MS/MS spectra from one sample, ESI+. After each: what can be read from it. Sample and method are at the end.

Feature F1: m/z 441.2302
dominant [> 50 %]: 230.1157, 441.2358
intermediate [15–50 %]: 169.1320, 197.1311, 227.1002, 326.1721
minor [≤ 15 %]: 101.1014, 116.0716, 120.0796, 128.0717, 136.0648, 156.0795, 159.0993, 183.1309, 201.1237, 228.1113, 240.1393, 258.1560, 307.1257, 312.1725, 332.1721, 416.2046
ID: Tentative composition C20H33N4O7+. The call may need more than this one scan. Observed at 1.7 min.
Peak formulas, by exact mass: 116.0716: C5H10NO2+; 120.0796: C8H10N+; 128.0717: C6H10NO2+; 156.0795: C11H10N+; 197.1311: C15H17+; 201.1237: C9H17N2O3+; 227.1002: C5H15N4O6+; 240.1393: C16H18NO+; 307.1257: C10H19N4O7+; 312.1725: C18H22N3O2+; 326.1721: C15H24N3O5+; 332.1721: C15H26NO7+; 441.2358: C20H33N4O7+ precursor

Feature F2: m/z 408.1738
dominant [> 50 %]: 408.1767
intermediate [15–50 %]: 245.1140
minor [≤ 15 %]: 129.1005, 136.0753, 148.0621, 156.0829, 166.0828, 205.0982, 209.0906, 233.1284, 235.1060, 244.0927, 246.1202, 247.1205, 261.1242, 262.1228
ID: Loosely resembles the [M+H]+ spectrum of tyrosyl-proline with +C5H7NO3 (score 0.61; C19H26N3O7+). Ranked ion formulas (unconfirmed): C19H26N3O7+, score 0.19. Observed at 1.9 min.

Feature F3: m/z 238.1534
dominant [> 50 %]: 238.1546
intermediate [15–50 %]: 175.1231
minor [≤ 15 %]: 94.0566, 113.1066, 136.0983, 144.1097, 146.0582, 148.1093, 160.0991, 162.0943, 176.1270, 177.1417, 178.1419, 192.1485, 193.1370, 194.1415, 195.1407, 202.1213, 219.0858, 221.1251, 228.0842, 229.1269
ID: Tentative composition C12H20N3O2+. Observed at 1.9 min.

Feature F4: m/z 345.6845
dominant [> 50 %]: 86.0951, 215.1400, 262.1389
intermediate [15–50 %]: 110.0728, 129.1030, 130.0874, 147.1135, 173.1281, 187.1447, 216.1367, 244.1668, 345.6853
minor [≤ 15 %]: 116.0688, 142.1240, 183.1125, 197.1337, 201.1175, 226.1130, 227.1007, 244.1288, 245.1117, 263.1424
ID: Small ions: 86.0951 C5H12N+. Commonly read as 86.0951 (leucine or isoleucine immonium), though other structures fit. Observed at 1.9 min.

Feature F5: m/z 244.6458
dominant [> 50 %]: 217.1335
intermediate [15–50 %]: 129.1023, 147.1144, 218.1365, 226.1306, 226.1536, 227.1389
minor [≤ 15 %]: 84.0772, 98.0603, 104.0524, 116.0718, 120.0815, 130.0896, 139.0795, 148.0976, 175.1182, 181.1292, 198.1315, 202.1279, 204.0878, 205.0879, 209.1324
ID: No annotation. Observed at 2.0 min.

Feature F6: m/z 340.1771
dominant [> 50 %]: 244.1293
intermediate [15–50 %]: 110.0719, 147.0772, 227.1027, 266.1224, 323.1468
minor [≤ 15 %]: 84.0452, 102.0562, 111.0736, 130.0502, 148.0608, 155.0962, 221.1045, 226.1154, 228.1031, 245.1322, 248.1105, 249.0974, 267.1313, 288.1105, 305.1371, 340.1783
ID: Tentative composition C18H22N5O2+. This scan alone may not settle the call. Much of the strong signal is not assigned to this ion. Observed at 2.0 min.

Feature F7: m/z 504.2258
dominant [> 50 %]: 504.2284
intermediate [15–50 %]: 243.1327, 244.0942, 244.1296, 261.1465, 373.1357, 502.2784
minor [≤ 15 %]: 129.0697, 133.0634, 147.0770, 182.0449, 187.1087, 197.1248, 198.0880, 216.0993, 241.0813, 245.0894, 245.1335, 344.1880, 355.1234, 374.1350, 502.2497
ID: Unknown. Observed at 2.1 min.

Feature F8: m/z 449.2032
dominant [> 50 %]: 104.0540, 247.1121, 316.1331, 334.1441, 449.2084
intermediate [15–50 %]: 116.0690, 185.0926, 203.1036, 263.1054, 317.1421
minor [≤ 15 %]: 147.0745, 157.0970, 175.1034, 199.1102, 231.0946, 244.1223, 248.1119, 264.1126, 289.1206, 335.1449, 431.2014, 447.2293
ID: Tentatively CSCCC(NC(=O)C(NC(=O)C(N)C(C)O)C(C)O)C(=O)N1CCCC1C(=O)O or a related isomer (C18H32N4O7S, [M+H]+). Likely class: Carboxylic acids and derivatives. Observed at 2.1 min.
Ranked candidates for C18H32N4O7S [M+H]+: CSCCC(NC(=O)C(NC(=O)C(N)C(C)O)C(C)O)C(=O)N1CCCC1C(=O)O, p=0.38; none of these, p=0.62
Peak formulas, by exact mass: 104.0540: C4H10NS+; 157.0970: C7H13N2O2+; 185.0926: C8H13N2O3+; 203.1036: C8H15N2O4+; 247.1121: C10H19N2O3S+; 263.1054: C10H19N2O4S+; 334.1441: C13H24N3O5S+; 431.2014: C18H31N4O6S+ (loss of H2O); 449.2084: C18H33N4O7S+ precursor

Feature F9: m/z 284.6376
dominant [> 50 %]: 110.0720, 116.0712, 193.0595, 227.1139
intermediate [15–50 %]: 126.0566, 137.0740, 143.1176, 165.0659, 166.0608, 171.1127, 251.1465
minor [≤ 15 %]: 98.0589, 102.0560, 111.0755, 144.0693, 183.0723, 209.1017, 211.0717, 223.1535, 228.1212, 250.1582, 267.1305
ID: No confident match or formula. Observed at 2.2 min.

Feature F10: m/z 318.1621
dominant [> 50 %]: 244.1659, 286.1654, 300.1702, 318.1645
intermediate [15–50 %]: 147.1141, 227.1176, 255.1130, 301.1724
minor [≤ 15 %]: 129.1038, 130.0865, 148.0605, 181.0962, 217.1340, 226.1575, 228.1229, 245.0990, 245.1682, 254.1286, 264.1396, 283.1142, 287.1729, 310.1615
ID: Tentative composition C13H24N3O6+. The call may need more than this one scan. Observed at 2.2 min.
Peak formulas, by exact mass: 129.1038: C6H13N2O+; 130.0865: C6H12NO2+; 147.1141: C6H15N2O2+; 148.0605: C5H10NO4+; 181.0962: C9H13N2O2+; 226.1575: C11H20N3O2+ (loss of C2H4O4); 244.1659: C11H22N3O3+ (loss of C2H2O3); 318.1645: C13H24N3O6+ precursor

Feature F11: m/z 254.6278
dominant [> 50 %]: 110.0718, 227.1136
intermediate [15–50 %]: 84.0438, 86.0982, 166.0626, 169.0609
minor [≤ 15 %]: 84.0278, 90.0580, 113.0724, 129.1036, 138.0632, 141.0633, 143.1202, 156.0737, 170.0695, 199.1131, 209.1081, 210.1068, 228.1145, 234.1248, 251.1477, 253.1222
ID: Not annotated. Observed at 2.3 min.

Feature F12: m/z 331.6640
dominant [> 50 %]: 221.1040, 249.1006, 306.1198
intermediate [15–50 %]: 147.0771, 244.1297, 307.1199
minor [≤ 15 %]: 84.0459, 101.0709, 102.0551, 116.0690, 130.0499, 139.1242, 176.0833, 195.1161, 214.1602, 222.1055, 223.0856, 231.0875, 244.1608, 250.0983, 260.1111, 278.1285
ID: Small ions: 102.0551 C4H8NO2+, 101.0709 C4H9N2O+, 84.0459 C4H6NO+. Observed at 2.4 min.

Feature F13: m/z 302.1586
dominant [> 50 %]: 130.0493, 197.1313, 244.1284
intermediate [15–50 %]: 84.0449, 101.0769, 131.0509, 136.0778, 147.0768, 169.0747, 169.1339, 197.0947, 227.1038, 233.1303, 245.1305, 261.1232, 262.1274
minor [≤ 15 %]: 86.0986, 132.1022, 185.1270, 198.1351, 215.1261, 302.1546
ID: Small ions: 84.0449 C4H6NO+. Commonly read as 84.0449 (glutamate or glutamine fragment), though other structures fit. Observed at 2.4 min.

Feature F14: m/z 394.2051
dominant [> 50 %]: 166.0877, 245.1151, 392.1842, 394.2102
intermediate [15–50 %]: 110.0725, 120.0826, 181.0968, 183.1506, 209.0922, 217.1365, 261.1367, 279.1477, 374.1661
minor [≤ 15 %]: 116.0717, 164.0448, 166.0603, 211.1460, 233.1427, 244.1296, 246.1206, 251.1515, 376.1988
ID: Losses from the precursor: H2O to 376.1988. Small ions: 116.0717 C5H10NO2+. Observed at 2.5 min.

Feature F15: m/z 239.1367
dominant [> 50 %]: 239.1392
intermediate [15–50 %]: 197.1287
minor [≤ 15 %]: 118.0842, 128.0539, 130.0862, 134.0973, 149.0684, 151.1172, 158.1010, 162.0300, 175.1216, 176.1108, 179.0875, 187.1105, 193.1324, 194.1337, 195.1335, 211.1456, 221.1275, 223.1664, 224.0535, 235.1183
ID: Tentative composition C12H19N2O3+. Observed at 2.5 min.
Peak formulas, by exact mass: 130.0862: C6H12NO2+; 134.0973: C9H12N+; 193.1324: C11H17N2O+ (loss of CH2O2); 197.1287: C10H17N2O2+ (loss of C2H2O); 211.1456: C11H19N2O2+ (loss of CO); 221.1275: C12H17N2O2+ (loss of H2O); 239.1392: C12H19N2O3+ precursor

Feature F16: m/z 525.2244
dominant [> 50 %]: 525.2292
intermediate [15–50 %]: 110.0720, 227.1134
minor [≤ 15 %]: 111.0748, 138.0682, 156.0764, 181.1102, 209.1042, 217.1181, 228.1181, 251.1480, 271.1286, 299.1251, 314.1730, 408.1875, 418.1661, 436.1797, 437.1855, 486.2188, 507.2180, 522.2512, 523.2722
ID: Ion C22H33N6O9+, likely [M+H]+ of C22H32N6O9; structure open. Likely class: Polypeptides. Observed at 2.5 min.
Peak formulas, by exact mass: 110.0720: C5H8N3+; 156.0764: C6H10N3O2+; 408.1875: C18H26N5O6+; 418.1661: C20H24N3O7+; 436.1797: C19H26N5O7+ (loss of C3H7NO2); 507.2180: C22H31N6O8+ (loss of H2O); 525.2292: C22H33N6O9+ precursor

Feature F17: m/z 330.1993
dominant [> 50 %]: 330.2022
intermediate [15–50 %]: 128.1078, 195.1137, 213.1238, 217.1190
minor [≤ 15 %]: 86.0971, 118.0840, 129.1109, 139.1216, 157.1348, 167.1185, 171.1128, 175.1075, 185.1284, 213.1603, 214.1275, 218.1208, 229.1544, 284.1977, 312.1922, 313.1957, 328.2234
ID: Ion C15H28N3O5+, likely [M+H]+ of C15H27N3O5; structure open. Observed at 2.6 min.
Peak formulas, by exact mass: 86.0971: C5H12N+; 128.1078: C7H14NO+; 157.1348: C8H17N2O+; 167.1185: C9H15N2O+; 171.1128: C8H15N2O2+; 175.1075: C7H15N2O3+; 185.1284: C9H17N2O2+; 195.1137: C10H15N2O2+; 213.1238: C10H17N2O3+; 213.1603: C11H21N2O2+; 217.1190: C9H17N2O4+; 229.1544: C11H21N2O3+; 284.1977: C14H26N3O3+ (loss of CH2O2); 312.1922: C15H26N3O4+ (loss of H2O); 330.2022: C15H28N3O5+ precursor

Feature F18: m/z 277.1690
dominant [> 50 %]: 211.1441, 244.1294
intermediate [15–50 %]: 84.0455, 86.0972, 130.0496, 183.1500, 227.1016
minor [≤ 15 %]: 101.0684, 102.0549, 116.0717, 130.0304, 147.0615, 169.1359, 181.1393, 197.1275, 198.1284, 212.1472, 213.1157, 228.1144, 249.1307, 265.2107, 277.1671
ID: Small ions: 116.0717 C5H10NO2+, 102.0549 C4H8NO2+, 86.0972 C5H12N+, 84.0455 C4H6NO+. Commonly read as 86.0972 (leucine or isoleucine immonium), 84.0455 (glutamate or glutamine fragment), though other structures fit. Observed at 2.6 min.

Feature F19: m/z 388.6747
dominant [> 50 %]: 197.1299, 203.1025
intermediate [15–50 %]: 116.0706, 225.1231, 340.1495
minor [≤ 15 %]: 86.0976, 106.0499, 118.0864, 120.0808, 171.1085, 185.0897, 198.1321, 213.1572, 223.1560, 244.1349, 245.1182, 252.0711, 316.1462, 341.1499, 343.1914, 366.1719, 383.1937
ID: Small ions: 118.0864 C5H12NO2+, 116.0706 C5H10NO2+, 106.0499 C3H8NO3+, 86.0976 C5H12N+. Observed at 3.0 min.

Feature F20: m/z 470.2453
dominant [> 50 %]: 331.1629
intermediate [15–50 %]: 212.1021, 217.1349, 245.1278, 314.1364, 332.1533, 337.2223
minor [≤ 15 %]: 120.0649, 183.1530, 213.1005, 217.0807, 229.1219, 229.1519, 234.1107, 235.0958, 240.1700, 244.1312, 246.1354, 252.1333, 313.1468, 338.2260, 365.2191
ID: Small ions: 120.0649 C4H10NO3+. Observed at 3.1 min.

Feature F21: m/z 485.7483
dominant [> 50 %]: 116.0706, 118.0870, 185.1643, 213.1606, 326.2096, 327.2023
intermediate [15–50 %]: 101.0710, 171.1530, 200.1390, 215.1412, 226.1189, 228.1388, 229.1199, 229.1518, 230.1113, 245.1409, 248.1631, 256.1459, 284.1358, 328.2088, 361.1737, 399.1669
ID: Small ions: 118.0870 C5H12NO2+, 116.0706 C5H10NO2+, 101.0710 C4H9N2O+. Observed at 3.4 min.

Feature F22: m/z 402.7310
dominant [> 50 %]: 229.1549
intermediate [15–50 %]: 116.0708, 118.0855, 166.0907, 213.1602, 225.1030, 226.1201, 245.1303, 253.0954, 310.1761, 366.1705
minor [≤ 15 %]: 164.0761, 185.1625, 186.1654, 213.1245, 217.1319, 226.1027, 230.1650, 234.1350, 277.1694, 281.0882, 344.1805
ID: Small ions: 118.0855 C5H12NO2+, 116.0708 C5H10NO2+. Observed at 3.5 min.

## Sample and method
Organism or sample type: Staphylococcus aureus
Mass spectrometer: maXis
Preparation in this study: Mouse samples and SA113 culture extracts (EtOAc/CHCl3 or MeOH) analysed by LC-MS on a maXis qTOF instrument.
Extract: methanol
Strain: SA113
Data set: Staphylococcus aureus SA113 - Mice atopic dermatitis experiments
